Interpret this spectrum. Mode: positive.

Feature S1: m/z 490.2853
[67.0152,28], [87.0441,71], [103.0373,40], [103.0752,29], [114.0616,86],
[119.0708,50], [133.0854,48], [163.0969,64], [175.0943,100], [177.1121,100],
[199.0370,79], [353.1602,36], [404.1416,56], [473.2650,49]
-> Small ions: 119.0708 C5H11O3+, 87.0441 C4H7O2+. Eluted at 2.9 min.

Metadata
Source: Tunicata
Mass spectrometer: 6545 Q-TOF LC/MS
Preparation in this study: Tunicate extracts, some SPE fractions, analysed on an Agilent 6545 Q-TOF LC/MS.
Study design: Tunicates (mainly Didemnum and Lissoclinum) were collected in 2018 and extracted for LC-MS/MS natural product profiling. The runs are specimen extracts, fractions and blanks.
Material: tunicate
Method: Agilent 6545 Q-TOF LC/MS
Study: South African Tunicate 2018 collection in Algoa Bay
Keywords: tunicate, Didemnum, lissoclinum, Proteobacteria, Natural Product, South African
